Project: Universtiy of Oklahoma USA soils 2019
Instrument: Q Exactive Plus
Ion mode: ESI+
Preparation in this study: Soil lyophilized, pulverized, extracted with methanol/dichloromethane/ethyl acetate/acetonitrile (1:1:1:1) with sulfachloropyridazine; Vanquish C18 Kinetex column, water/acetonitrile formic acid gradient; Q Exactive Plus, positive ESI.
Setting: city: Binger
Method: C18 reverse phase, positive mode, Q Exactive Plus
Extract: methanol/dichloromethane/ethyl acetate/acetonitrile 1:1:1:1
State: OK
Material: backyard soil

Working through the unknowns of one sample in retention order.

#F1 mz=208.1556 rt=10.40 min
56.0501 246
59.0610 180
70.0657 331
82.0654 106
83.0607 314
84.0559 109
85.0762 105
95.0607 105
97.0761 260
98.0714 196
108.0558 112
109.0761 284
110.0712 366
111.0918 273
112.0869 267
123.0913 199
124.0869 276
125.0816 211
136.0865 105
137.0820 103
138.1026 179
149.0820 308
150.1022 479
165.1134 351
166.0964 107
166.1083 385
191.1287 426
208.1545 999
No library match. No formula scored well. Mass differences fit NH3 to 191.1287, C3H6 to 166.1083, C3H9N to 149.0820. Fragments with one fitting formula: 150.1022 C8H12N3+, 138.1026 C7H12N3+, 136.0865 C7H10N3+, 124.0869 C6H10N3+, 123.0913 C7H11N2+, 112.0869 C5H10N3+, 111.0918 C6H11N2+, 110.0712 C5H8N3+, 109.0761 C6H9N2+, 108.0558 C5H6N3+, 98.0714 C4H8N3+, 97.0761 C5H9N2+, 95.0607 C5H7N2+, 85.0762 C4H9N2+, 84.0559 C3H6N3+, 83.0607 C4H7N2+, 59.0610 C2H7N2+. Often a marker: 110.0712 (histidine immonium); isomers are possible.

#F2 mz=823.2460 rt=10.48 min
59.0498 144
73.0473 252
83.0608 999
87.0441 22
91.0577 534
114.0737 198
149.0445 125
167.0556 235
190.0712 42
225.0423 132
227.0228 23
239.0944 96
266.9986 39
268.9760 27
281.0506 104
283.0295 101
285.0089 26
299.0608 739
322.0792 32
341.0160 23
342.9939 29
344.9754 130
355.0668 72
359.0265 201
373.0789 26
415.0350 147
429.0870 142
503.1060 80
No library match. No formula scored well. Fragments with one fitting formula: 83.0608 C4H7N2+, 59.0498 C3H7O+.

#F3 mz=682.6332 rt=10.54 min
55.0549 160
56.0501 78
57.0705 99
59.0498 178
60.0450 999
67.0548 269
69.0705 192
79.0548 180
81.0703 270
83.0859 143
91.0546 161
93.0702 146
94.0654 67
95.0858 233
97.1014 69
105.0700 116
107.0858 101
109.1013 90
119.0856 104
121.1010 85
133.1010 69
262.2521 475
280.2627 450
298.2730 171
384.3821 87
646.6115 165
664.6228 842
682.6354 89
C42H84NO5+; most likely C42H83NO5 as [M+H]+. No structure assigned.
Peaks: 682.6354: C42H84NO5+ precursor; 664.6228: C42H82NO4+ (H2O lost); 646.6115: C42H80NO3+ (2 H2O lost); 280.2627: C18H34NO+; 133.1010: C10H13+; 121.1010: C9H13+; 119.0856: C9H11+; 109.1013: C8H13+; 107.0858: C8H11+; 105.0700: C8H9+; 97.1014: C7H13+; 95.0858: C7H11+; 94.0654: C6H8N+; 93.0702: C7H9+; 91.0546: C7H7+; 83.0859: C6H11+; 81.0703: C6H9+; 79.0548: C6H7+; 69.0705: C5H9+; 67.0548: C5H7+; 60.0450: C2H6NO+; 59.0498: C3H7O+; 57.0705: C4H9+; 56.0501: C3H6N+; 55.0549: C4H7+

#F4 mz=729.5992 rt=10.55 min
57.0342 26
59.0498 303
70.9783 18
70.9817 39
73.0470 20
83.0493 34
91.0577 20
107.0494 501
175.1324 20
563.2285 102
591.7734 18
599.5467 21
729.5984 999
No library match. No formula scored well. Fragments with one fitting formula: 107.0494 C7H7O+, 83.0493 C5H7O+, 59.0498 C3H7O+, 57.0342 C3H5O+.

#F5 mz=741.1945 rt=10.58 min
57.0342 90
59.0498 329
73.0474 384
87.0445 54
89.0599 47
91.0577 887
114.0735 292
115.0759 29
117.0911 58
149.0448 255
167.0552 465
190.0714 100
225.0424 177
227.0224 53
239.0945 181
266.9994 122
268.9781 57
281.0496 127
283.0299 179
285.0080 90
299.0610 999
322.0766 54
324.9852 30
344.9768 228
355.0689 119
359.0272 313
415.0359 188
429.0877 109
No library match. No formula scored well. Fragments with one fitting formula: 149.0448 C5H9O5+, 117.0911 C6H13O2+, 87.0445 C4H7O2+, 59.0498 C3H7O+, 57.0342 C3H5O+.

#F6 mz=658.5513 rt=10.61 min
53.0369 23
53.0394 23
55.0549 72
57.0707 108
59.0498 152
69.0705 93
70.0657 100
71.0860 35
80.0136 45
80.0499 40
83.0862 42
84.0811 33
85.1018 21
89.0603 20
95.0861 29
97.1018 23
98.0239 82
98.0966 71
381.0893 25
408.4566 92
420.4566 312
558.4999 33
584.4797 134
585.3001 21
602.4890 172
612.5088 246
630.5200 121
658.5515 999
Tentative composition C40H72N3O4+.
Peaks: 658.5515: C40H72N3O4+ precursor; 630.5200: C38H68N3O4+ (C2H4 lost); 612.5088: C38H66N3O3+ (C2H6O lost); 602.4890: C36H64N3O4+ (C4H8 lost); 584.4797: C36H62N3O3+ (C4H10O lost); 558.4999: C35H64N3O2+; 420.4566: C29H58N+; 408.4566: C28H58N+; 98.0966: C6H12N+; 98.0239: C4H4NO2+; 97.1018: C7H13+; 95.0861: C7H11+; 85.1018: C6H13+; 84.0811: C5H10N+; 83.0862: C6H11+; 80.0499: C5H6N+; 80.0136: C4H2NO+; 71.0860: C5H11+; 70.0657: C4H8N+; 69.0705: C5H9+; 59.0498: C3H7O+; 57.0707: C4H9+; 55.0549: C4H7+; 53.0394: C4H5+

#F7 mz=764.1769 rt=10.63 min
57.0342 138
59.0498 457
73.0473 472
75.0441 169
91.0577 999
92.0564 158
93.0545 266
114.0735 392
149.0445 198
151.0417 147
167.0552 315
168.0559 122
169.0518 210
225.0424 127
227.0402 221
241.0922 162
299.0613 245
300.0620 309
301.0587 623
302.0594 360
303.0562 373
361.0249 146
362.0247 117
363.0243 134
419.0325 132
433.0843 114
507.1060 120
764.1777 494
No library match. No formula scored well. Fragments with one fitting formula: 93.0545 C3H9O3+, 75.0441 C3H7O2+, 59.0498 C3H7O+, 57.0342 C3H5O+.

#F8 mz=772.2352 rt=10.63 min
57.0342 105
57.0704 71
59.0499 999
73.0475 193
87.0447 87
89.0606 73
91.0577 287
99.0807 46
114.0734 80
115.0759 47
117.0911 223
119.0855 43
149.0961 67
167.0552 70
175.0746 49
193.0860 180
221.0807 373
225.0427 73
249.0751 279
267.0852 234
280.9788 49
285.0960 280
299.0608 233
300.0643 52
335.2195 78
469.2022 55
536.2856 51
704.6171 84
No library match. No formula scored well. Fragments with one fitting formula: 149.0961 C10H13O+, 117.0911 C6H13O2+, 87.0447 C4H7O2+, 59.0499 C3H7O+, 57.0704 C4H9+, 57.0342 C3H5O+.
